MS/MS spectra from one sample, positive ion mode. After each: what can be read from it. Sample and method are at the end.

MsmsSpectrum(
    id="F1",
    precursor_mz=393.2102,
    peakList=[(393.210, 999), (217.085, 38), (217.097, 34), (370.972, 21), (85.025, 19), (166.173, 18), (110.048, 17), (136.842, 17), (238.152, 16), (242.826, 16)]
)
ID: Ion formula probably C16H34NaO9+. Another ion of the same compound would help confirm this. Energy setting: 10.

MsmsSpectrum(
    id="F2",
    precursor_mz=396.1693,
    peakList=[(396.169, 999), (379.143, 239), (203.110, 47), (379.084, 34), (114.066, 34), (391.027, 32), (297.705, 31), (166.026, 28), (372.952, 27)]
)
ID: Ion formula probably C16H28NO10+. The selected precursor is its M+2 isotope peak. Energy setting: 10.

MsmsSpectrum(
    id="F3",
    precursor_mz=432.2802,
    peakList=[(415.254, 999, "C18H39O10+ (NH3 lost)"), (432.281, 543, "precursor"), (133.086, 52, "C6H13O3+ (*CCOCCOCCO)"), (257.080, 51), (357.414, 49), (404.104, 46), (408.427, 46), (426.185, 44), (127.107, 43), (401.659, 42)]
)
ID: [M+NH4]+ of C18H38O10, probably Nonaethylene glycol, OCCOCCOCCOCCOCCOCCOCCOCCOCCO. Class: Organooxygen compounds. A better scan would help confirm this. (p = 0.71). Energy setting: 10.
Chance of each structure for C18H38O10 [M+NH4]+: Nonaethylene glycol, OCCOCCOCCOCCOCCOCCOCCOCCOCCO (0.71); none of these (0.29)

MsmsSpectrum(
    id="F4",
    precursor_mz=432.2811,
    peakList=[(415.254, 999, "C18H39O10+ (NH3 lost)"), (432.281, 672, "precursor"), (133.086, 35), (267.037, 30), (237.936, 30), (404.783, 29), (311.835, 27), (121.959, 26), (57.902, 16)]
)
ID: [M+NH4]+ of C18H38O10, probably Nonaethylene glycol, OCCOCCOCCOCCOCCOCCOCCOCCOCCO. Class: Organooxygen compounds. A better scan would help confirm this. (p = 0.71). Energy setting: 10.
Chance of each structure for C18H38O10 [M+NH4]+: Nonaethylene glycol, OCCOCCOCCOCCOCCOCCOCCOCCOCCO (0.71); none of these (0.29)

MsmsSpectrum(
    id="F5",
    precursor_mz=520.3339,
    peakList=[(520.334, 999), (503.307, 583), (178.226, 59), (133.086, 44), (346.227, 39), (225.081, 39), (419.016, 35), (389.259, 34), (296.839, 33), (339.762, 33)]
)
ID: Precursor loses NH3 to 503.307. Low-mass fragments fit 133.086 C6H13O3+. Energy setting: 10.

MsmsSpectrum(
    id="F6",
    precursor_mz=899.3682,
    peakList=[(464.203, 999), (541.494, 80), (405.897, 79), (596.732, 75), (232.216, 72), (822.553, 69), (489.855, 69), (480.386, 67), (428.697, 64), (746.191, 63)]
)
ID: Ion formula probably C42H55N6O16+. A better scan would help confirm this. (p = 0.71). Energy setting: 10.

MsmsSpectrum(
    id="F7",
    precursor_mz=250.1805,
    peakList=[(250.179, 999, "precursor"), (58.065, 449, "C3H8N+ (C12H16O2 lost)"), (227.020, 78), (130.086, 58, "C6H12NO2+ (C9H12 lost)"), (227.076, 50), (121.028, 40, "C7H5O2+ (C8H19N lost)"), (111.116, 40, "C8H15+ (C7H9NO2 lost)"), (227.096, 39), (233.120, 39), (207.982, 37)]
)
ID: [M+H]+ of C15H23NO2; best candidate, uncertain: N,O-Desmethyltramadol, CN(C)CC1CCCCC1(O)c1cccc(O)c1. (p = 0.56). Energy setting: 15.
Chance of each structure for C15H23NO2 [M+H]+: N,O-Desmethyltramadol, CN(C)CC1CCCCC1(O)c1cccc(O)c1 (0.56); none of these (0.44)

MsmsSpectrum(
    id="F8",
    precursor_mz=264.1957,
    peakList=[(58.065, 999, "C3H8N+"), (264.195, 548, "precursor"), (241.015, 149), (259.881, 93), (241.074, 89), (240.910, 79), (222.899, 60), (84.960, 51), (240.950, 48), (187.803, 46)]
)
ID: [M+H]+ of C16H25NO2; a weak lead is Tramadol, COc1cccc(C2(O)CCCCC2CN(C)C)c1 or something close to it. (p = 0.61). Energy setting: 15.
Chance of each structure for C16H25NO2 [M+H]+: Tramadol, COc1cccc(C2(O)CCCCC2CN(C)C)c1 (0.43); CC1CCCC(CN(C)C)C1(O)c1cccc(O)c1 (0.15); Desvenlafaxine, CN(C)CC(c1ccc(O)cc1)C1(O)CCCCC1 (0.12); CC1CCC(CN(C)C)C(O)(c2cccc(O)c2)C1 (0.04); none of these (0.26)

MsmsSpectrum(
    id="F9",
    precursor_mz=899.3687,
    peakList=[(464.203, 999, "C22H30N3O8+"), (344.161, 972, "C18H22N3O4+"), (446.192, 401), (428.183, 312, "C22H26N3O6+"), (410.171, 124, "C22H24N3O5+"), (349.139, 118, "C17H21N2O6+"), (70.065, 101, "C4H8N+"), (258.113, 93, "C15H16NO3+"), (294.135, 83), (436.173, 82)]
)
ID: Ion formula probably C42H55N6O16+. (p = 0.73). Energy setting: 25.

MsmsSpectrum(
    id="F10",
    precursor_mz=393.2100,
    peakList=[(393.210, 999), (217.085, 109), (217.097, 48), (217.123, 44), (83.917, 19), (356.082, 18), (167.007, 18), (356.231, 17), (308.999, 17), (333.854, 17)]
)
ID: Ion formula probably C16H34NaO9+. Another ion of the same compound would help confirm this. Energy setting: 15.

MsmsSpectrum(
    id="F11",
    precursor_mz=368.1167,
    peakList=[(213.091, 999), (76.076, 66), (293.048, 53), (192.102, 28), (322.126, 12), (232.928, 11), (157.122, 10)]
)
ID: Tentative formulas, best first: C17H22NO6S+, score 0.86; C20H19ClN3O2+, score 0.08. If C17H22NO6S+: main product ions: 293.048 C14H13O5S+, 213.091 C14H13O2+, 76.076 C3H10NO+. Energy setting: 20.

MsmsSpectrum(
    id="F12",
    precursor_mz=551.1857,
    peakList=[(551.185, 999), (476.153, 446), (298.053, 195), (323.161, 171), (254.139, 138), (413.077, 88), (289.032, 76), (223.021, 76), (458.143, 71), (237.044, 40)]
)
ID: Precursor loses C2H5NO2 to 476.153. Energy setting: 15.

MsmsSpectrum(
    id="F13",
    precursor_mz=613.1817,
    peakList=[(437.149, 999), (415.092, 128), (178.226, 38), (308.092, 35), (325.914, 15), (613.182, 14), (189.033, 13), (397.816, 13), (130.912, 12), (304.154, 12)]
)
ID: Tentative formulas, best first: C25H33N4O12S+, score 0.11. Precursor loses C6H8O6 to 437.149. Energy setting: 15.

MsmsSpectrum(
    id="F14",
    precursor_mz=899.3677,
    peakList=[(464.203, 999, "C22H30N3O8+"), (344.160, 68, "C18H22N3O4+"), (586.029, 29), (80.018, 26), (206.114, 26), (163.119, 26), (246.999, 26), (252.848, 26), (251.723, 25), (515.421, 25)]
)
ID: Ion formula probably C42H55N6O16+. A better scan would help confirm this. (p = 0.71). Energy setting: 15.

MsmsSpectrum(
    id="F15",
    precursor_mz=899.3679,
    peakList=[(464.203, 999, "C22H30N3O8+"), (344.161, 131, "C18H22N3O4+"), (446.193, 52, "C22H28N3O7+"), (436.172, 50, "C20H26N3O8+"), (321.145, 32), (786.583, 25), (428.183, 25), (276.123, 24), (141.921, 24), (77.023, 22)]
)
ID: Ion formula probably C42H55N6O16+. A better scan would help confirm this. (p = 0.71). Energy setting: 15.

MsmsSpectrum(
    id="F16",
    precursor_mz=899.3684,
    peakList=[(464.203, 999, "C22H30N3O8+"), (344.161, 132, "C18H22N3O4+"), (800.811, 40), (477.075, 38), (464.165, 37), (446.193, 36), (722.311, 36), (437.444, 36), (277.862, 35), (326.730, 35)]
)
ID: Ion formula probably C42H55N6O16+. A better scan would help confirm this. (p = 0.71). Energy setting: 15.

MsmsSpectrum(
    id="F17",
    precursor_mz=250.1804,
    peakList=[(58.065, 999, "C3H8N+ (C12H16O2 lost)"), (250.179, 707, "precursor"), (227.095, 98), (227.020, 77), (227.076, 74), (130.086, 73, "C6H12NO2+ (C9H12 lost)"), (189.972, 59), (69.070, 56, "C5H9+ (C10H15NO2 lost)"), (86.096, 55, "C5H12N+ (C10H12O2 lost)"), (121.028, 43, "C7H5O2+ (C8H19N lost)")]
)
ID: Ion C15H24NO2+, likely [M+H]+ of C15H23NO2; structure open. (p = 0.80). Energy setting: 20.
Chance of each structure for C15H23NO2 [M+H]+: N,O-Desmethyltramadol, CN(C)CC1CCCCC1(O)c1cccc(O)c1 (0.43); COc1cccc(C2(O)CCCC2CN(C)C)c1 (0.03); none of these (0.54)

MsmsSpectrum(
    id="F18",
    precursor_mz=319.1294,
    peakList=[(130.065, 999, "C9H8N+ (C7H11NO5 lost)"), (84.045, 120, "C4H6NO+"), (56.965, 47), (95.085, 37), (93.070, 36), (105.070, 31), (91.054, 26), (81.070, 25), (172.076, 23), (67.054, 21)]
)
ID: [M+H]+ of C16H18N2O5; best candidate, uncertain: 2-[3-(1H-indol-3-yl)propanoylamino]pentanedioic acid, O=C(O)CCC(NC(=O)CCc1c[nH]c2ccccc12)C(=O)O. (p = 0.68). Energy setting: 60.
Chance of each structure for C16H18N2O5 [M+H]+: 2-[3-(1H-indol-3-yl)propanoylamino]pentanedioic acid, O=C(O)CCC(NC(=O)CCc1c[nH]c2ccccc12)C(=O)O (0.68); 2-(3-indol-1-ylpropanoylamino)pentanedioic acid, O=C(O)CCC(NC(=O)CCn1ccc2ccccc21)C(=O)O (0.04); none of these (0.28)

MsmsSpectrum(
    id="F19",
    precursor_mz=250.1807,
    peakList=[(58.065, 999, "C3H8N+ (C12H16O2 lost)"), (250.179, 659, "precursor"), (227.096, 146), (226.928, 119), (178.224, 114), (227.060, 76), (227.927, 70), (245.106, 51), (194.125, 48), (235.157, 46)]
)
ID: [M+H]+ of C15H23NO2; best candidate, uncertain: N,O-Desmethyltramadol, CN(C)CC1CCCCC1(O)c1cccc(O)c1. (p = 0.56). Energy setting: 20.
Chance of each structure for C15H23NO2 [M+H]+: N,O-Desmethyltramadol, CN(C)CC1CCCCC1(O)c1cccc(O)c1 (0.56); COc1cccc(C2(O)CCCC2CN(C)C)c1 (0.04); none of these (0.40)

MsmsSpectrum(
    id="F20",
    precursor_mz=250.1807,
    peakList=[(58.065, 999, "C3H8N+ (C12H16O2 lost)"), (250.178, 278, "precursor"), (227.096, 158), (245.122, 123), (245.109, 118), (226.929, 95), (227.077, 87), (227.926, 67), (227.114, 64), (176.969, 56)]
)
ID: [M+H]+ of C15H23NO2; best candidate, uncertain: N,O-Desmethyltramadol, CN(C)CC1CCCCC1(O)c1cccc(O)c1. (p = 0.56). Energy setting: 20.
Chance of each structure for C15H23NO2 [M+H]+: N,O-Desmethyltramadol, CN(C)CC1CCCCC1(O)c1cccc(O)c1 (0.56); none of these (0.44)

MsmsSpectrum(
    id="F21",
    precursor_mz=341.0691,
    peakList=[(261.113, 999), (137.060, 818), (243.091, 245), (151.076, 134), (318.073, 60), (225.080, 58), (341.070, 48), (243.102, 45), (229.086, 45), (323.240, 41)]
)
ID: Tentative formulas, best first: C15H17O7S+, score 0.37. Precursor loses SO3 to 261.113. Low-mass fragments fit 151.076 C9H11O2+, 137.060 C8H9O2+. Energy setting: 20.

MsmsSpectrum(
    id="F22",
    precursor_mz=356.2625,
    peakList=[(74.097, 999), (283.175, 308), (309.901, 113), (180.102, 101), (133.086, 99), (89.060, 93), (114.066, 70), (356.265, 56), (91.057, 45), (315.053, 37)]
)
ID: Low-mass fragments fit 133.086 C6H13O3+, 114.066 C4H8N3O+, 89.060 C4H9O2+, 74.097 C4H12N+. Energy setting: 20.

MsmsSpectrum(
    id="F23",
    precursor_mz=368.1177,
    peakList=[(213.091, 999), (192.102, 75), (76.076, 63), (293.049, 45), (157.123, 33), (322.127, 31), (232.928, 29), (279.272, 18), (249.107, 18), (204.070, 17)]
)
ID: Tentative formulas, best first: C17H22NO6S+, score 0.19. Low-mass fragments fit 76.076 C3H10NO+. Energy setting: 20.

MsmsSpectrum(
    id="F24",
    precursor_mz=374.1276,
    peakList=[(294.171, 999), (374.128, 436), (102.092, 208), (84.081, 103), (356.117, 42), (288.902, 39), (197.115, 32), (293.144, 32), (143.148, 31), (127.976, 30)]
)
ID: Tentative formulas, best first: C16H24NO7S+, score 0.37. Precursor loses SO3 to 294.171. Low-mass fragments fit 102.092 C5H12NO+, 84.081 C5H10N+. Energy setting: 20.

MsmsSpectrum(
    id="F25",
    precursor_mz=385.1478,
    peakList=[(209.115, 999, "C10H18NaO3+ (C6H8O6 lost)"), (385.150, 130, "precursor"), (333.832, 18), (90.977, 15), (214.919, 14), (219.002, 12), (232.929, 12), (195.012, 12), (82.096, 12), (144.170, 12)]
)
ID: Ion C16H26NaO9+, likely [M+Na]+ of C16H26O9; structure open. A better scan would help confirm this. (p = 0.91). Energy setting: 20.

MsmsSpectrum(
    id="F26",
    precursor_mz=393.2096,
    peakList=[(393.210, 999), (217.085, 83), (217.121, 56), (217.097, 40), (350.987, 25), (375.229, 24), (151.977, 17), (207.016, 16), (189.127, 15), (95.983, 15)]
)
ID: Ion formula probably C16H34NaO9+. Another ion of the same compound would help confirm this. Energy setting: 20.

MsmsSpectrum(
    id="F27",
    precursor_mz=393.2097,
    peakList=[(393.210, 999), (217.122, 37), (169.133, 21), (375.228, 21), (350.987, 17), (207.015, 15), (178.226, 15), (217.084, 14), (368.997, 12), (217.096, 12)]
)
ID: Ion formula probably C16H34NaO9+. Another ion of the same compound would help confirm this. Energy setting: 20.

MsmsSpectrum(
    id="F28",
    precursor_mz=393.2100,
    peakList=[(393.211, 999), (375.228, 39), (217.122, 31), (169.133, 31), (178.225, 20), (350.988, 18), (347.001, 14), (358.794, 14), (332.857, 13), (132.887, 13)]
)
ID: Ion formula probably C16H34NaO9+. Another ion of the same compound would help confirm this. Energy setting: 20.

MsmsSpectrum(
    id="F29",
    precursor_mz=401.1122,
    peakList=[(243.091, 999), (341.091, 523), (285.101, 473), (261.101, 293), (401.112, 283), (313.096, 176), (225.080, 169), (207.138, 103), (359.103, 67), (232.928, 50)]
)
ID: Precursor loses C2H4O2 to 341.091, C6H8O6 to 225.080. Energy setting: 20.

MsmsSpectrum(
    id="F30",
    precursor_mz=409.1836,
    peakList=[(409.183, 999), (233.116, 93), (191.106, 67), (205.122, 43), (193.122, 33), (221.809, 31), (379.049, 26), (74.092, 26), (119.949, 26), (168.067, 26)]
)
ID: Ion formula probably C16H34KO9+. Another ion of the same compound would help confirm this. Energy setting: 20.

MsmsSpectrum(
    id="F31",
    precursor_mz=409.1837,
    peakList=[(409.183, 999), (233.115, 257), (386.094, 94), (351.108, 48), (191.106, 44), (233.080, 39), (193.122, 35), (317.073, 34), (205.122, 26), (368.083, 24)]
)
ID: Ion formula probably C16H34KO9+. Another ion of the same compound would help confirm this. Energy setting: 20.

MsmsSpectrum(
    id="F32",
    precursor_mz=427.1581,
    peakList=[(251.126, 999, "C12H20NaO4+ (C6H8O6 lost)"), (427.160, 482, "precursor"), (251.162, 224, "C13H24NaO3+ (C5H4O7 lost)"), (193.122, 189, "C12H17O2+"), (409.149, 111), (251.092, 78, "C13H15O5+ (C5H13NaO5 lost)"), (233.153, 59, "C15H21O2+ (C3H7NaO8 lost)"), (306.090, 48), (191.107, 39), (233.117, 36)]
)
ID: Ion C18H28NaO10+, likely [M+Na]+ of C18H28O10; structure open. (p = 0.77). Energy setting: 20.

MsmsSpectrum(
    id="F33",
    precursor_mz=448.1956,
    peakList=[(90.092, 999, "C4H12NO+"), (183.081, 452, "C13H11O+"), (448.197, 413, "precursor"), (272.165, 73, "C17H22NO2+ (C6H8O6 lost)"), (272.064, 68), (57.070, 43, "C4H9+"), (231.085, 33), (285.072, 31), (192.994, 30), (292.253, 30)]
)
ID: Ion formula probably C23H30NO8+. (p = 0.52). Energy setting: 20.

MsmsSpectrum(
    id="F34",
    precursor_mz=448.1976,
    peakList=[(90.092, 999, "C4H12NO+"), (183.081, 508, "C13H11O+"), (448.197, 376, "precursor"), (272.165, 72, "C17H22NO2+ (C6H8O6 lost)"), (272.065, 62), (149.096, 52, "C10H13O+"), (271.061, 33), (294.813, 28), (68.943, 27), (79.935, 26)]
)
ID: Ion formula probably C23H30NO8+. (p = 0.52). Energy setting: 20.

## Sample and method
Study organism: Homo sapiens
Title: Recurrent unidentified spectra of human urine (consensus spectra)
